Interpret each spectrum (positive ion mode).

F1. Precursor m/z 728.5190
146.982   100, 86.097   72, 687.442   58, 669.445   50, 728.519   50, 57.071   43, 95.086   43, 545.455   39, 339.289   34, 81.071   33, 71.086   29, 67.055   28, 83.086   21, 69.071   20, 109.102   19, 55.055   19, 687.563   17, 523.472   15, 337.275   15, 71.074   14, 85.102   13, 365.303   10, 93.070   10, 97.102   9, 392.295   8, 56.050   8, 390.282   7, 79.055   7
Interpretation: Likely formula C38H76NO8P ([M+Na]+, ion C38H76NNaO8P+). Likely class: Glycerophospholipids. Confidence 0.73. It comes off at 5.0 min.
Assigned peaks: 728.519 C38H76NNaO8P+ (precursor) | 545.455 C33H62NaO4+ loss of C5H14NO4P | 523.472 C31H64NaO4+ | 390.282 C27H36NO+ | 339.289 C19H40NaO3+ | 337.275 C21H37O3+ | 146.982 C2H5NaO4P+ | 109.102 C8H13+ | 97.102 C7H13+ | 95.086 C7H11+ | 93.070 C7H9+ | 86.097 C5H12N+ | 85.102 C6H13+ | 83.086 C6H11+ | 81.071 C6H9+ | 79.055 C6H7+ | 71.086 C5H11+ | 69.071 C5H9+ | 67.055 C5H7+ | 57.071 C4H9+ | 56.050 C3H6N+ | 55.055 C4H7+

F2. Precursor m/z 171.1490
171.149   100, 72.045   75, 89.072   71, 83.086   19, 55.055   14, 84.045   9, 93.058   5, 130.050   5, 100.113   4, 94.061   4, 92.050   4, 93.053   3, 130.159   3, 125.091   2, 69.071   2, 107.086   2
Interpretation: Likely formula C9H18N2O ([M+H]+, ion C9H19N2O+). Confidence 0.88. It comes off at 5.0 min.
Assigned peaks: 171.149 C9H19N2O+ (precursor) | 100.113 C6H14N+ loss of C3H5NO | 92.050 C6H6N+ loss of C3H13NO | 89.072 C3H9N2O+ loss of C6H10 | 84.045 C4H6NO+ loss of C5H13N | 83.086 C6H11+ loss of C3H8N2O | 72.045 C3H6NO+ loss of C6H13N | 55.055 C4H7+ loss of C5H12N2O
Structure candidates for C9H18N2O [M+H]+, most likely first: 3-Cyclohexyl-1,1-dimethylurea, CN(C)C(=O)NC1CCCCC1: 27% | none of these: 73%

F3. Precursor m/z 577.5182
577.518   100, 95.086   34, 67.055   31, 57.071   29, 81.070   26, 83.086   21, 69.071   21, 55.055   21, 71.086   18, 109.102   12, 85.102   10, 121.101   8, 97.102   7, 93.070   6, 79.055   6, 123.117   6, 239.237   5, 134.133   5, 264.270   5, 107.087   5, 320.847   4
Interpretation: Ion formula probably C37H69O4+. It comes off at 5.1 min.
Assigned peaks: 577.518 C37H69O4+ (precursor) | 239.237 C16H31O+ | 123.117 C9H15+ | 121.101 C9H13+ | 109.102 C8H13+ | 107.087 C8H11+ | 97.102 C7H13+ | 95.086 C7H11+ | 93.070 C7H9+ | 85.102 C6H13+ | 83.086 C6H11+ | 81.070 C6H9+ | 79.055 C6H7+ | 71.086 C5H11+ | 69.071 C5H9+ | 67.055 C5H7+ | 57.071 C4H9+ | 55.055 C4H7+

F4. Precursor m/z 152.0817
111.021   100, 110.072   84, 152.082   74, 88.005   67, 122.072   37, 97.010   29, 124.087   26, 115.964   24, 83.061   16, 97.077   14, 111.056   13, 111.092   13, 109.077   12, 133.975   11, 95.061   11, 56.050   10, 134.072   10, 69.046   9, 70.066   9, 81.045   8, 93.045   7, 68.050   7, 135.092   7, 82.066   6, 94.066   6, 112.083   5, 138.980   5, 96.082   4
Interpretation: Ion formula C7H10N3O+; adduct and structure open. It comes off at 5.1 min.

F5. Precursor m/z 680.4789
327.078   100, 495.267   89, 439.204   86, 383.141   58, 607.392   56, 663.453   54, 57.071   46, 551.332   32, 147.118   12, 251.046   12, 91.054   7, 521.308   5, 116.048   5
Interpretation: Ion formula probably C42H67NO4P+. Likely class: Organic phosphoric acids and derivatives. Confidence 0.85. It comes off at 5.2 min.
Assigned peaks: 607.392 C38H56O4P+ loss of C4H11N | 551.332 C34H48O4P+ loss of C8H19N | 495.267 C30H40O4P+ loss of C12H27N | 439.204 C26H32O4P+ | 383.141 C22H24O4P+ | 147.118 C11H15+ | 91.054 C7H7+ | 57.071 C4H9+

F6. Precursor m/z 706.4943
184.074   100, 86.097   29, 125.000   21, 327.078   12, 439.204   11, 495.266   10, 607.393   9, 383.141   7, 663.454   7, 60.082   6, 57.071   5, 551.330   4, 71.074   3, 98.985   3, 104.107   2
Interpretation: By mass alone: 86.097 C5H12N+, 60.082 C3H10N+, 57.071 C4H9+. It comes off at 5.2 min.

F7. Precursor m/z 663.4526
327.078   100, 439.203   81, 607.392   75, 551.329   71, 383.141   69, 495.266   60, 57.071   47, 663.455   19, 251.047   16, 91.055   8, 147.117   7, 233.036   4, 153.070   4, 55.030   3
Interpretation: Neutral losses: C4H8 to 607.392. By mass alone: 147.117 C11H15+, 91.055 C7H7+, 57.071 C4H9+. It comes off at 5.3 min.

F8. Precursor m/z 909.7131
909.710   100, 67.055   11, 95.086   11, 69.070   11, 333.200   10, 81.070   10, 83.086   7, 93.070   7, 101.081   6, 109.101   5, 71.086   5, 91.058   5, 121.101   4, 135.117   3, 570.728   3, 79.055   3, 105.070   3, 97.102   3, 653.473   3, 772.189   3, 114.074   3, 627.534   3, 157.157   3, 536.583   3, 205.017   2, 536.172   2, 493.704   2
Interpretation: By mass alone: 109.101 C8H13+, 105.070 C8H9+, 97.102 C7H13+, 95.086 C7H11+, 93.070 C7H9+, 83.086 C6H11+, 81.070 C6H9+, 79.055 C6H7+, 71.086 C5H11+, 69.070 C5H9+, 67.055 C5H7+. It comes off at 5.3 min.

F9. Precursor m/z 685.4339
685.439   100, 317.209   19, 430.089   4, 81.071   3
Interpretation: Ion formula C42H63NaO4P+; adduct and structure open. This ion alone may not settle the call. It comes off at 5.4 min.

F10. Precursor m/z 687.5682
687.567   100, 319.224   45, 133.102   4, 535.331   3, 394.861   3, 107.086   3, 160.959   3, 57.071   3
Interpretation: Formula candidates: C42H75N2O5+ 0.10. By mass alone: 133.102 C10H13+, 107.086 C8H11+, 57.071 C4H9+. It comes off at 5.4 min.

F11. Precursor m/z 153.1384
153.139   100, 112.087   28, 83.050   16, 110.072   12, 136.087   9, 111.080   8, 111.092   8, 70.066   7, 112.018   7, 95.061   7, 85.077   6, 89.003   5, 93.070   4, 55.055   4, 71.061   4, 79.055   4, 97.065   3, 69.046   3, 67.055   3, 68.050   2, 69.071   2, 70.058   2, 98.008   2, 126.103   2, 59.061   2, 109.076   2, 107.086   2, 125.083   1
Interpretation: Ion formula probably C9H17N2+. It comes off at 5.4 min.

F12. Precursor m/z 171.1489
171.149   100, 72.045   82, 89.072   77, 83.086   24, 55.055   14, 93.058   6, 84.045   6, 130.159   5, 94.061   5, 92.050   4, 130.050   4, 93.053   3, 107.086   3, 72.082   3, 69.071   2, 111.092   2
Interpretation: Likely formula C9H18N2O ([M+H]+, ion C9H19N2O+). Confidence 0.89. It comes off at 5.4 min.
Assigned peaks: 171.149 C9H19N2O+ (precursor) | 92.050 C6H6N+ loss of C3H13NO | 89.072 C3H9N2O+ loss of C6H10 | 84.045 C4H6NO+ loss of C5H13N | 83.086 C6H11+ loss of C3H8N2O | 72.045 C3H6NO+ loss of C6H13N | 55.055 C4H7+ loss of C5H12N2O
Structure candidates for C9H18N2O [M+H]+, most likely first: 3-Cyclohexyl-1,1-dimethylurea, CN(C)C(=O)NC1CCCCC1: 28% | none of these: 72%

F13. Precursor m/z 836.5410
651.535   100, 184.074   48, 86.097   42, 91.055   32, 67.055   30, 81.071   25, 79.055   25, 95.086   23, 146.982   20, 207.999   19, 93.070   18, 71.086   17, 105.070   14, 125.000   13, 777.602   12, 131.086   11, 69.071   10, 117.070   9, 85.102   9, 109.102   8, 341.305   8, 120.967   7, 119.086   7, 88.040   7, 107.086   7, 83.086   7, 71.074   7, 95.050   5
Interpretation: Ion formula C46H79NO10P+; adduct and structure open. Likely class: Glycerophospholipids. Confidence 0.98. It comes off at 5.5 min.
Assigned peaks: 184.074 C5H15NO4P+ | 131.086 C10H11+ | 125.000 C2H6O4P+ | 119.086 C9H11+ | 117.070 C9H9+ | 109.102 C8H13+ | 107.086 C8H11+ | 105.070 C8H9+ | 95.086 C7H11+ | 95.050 C6H7O+ | 93.070 C7H9+ | 91.055 C7H7+ | 88.040 C3H6NO2+ | 86.097 C5H12N+ | 85.102 C6H13+ | 83.086 C6H11+ | 81.071 C6H9+ | 79.055 C6H7+ | 71.086 C5H11+ | 69.071 C5H9+ | 67.055 C5H7+

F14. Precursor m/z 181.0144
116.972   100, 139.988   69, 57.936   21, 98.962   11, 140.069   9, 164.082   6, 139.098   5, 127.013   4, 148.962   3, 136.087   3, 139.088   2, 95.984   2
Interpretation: Reads as inorganic or metal-containing ion. Confidence 0.80. It comes off at 5.6 min.

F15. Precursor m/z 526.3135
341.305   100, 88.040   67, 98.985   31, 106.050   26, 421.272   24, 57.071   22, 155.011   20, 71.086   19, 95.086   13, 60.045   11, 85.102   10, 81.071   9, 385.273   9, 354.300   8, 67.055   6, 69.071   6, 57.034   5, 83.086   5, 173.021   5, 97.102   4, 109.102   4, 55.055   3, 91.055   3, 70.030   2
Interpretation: Ion formula C24H49NO9P+; adduct and structure open. Likely class: Glycerophospholipids. Confidence 1.00. It comes off at 5.6 min.
Assigned peaks: 421.272 C21H42O6P+ loss of C3H7NO3 | 385.273 C18H42O6P+ loss of C6H7NO3 | 173.021 C3H10O6P+ | 155.011 C3H8O5P+ | 106.050 C3H8NO3+ | 98.985 H4O4P+ | 97.102 C7H13+ | 95.086 C7H11+ | 88.040 C3H6NO2+ | 85.102 C6H13+ | 83.086 C6H11+ | 81.071 C6H9+ | 71.086 C5H11+ | 69.071 C5H9+ | 67.055 C5H7+ | 60.045 C2H6NO+ | 57.071 C4H9+ | 57.034 C3H5O+

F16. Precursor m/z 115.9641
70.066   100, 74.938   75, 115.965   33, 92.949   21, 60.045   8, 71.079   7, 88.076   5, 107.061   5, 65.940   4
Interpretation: Not annotated. It comes off at 5.6 min.

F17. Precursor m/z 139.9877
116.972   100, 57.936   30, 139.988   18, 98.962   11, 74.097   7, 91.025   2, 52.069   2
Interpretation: Reads as inorganic or metal-containing ion. This scan alone may not settle the call. Confidence 0.78. It comes off at 5.7 min.

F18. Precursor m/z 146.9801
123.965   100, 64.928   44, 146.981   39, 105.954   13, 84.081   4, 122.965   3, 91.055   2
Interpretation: Reads as inorganic or metal-containing ion. Confidence 0.80. It comes off at 5.7 min.

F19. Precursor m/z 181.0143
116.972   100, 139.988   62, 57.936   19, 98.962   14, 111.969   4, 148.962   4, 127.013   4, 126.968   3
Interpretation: Reads as inorganic or metal-containing ion. Confidence 0.80. It comes off at 5.8 min.

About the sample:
Source: Mus musculus
MS platform: Q Exactive Plus
Material: lung tissue
Health: influenza
Extract: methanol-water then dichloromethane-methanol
Treatment: influenza A virus infection
Method: C8 reverse phase, positive polarity, ddMS2, Q Exactive Plus
Latitude and longitude as deposited: 35.19 N, 97.44 W
Data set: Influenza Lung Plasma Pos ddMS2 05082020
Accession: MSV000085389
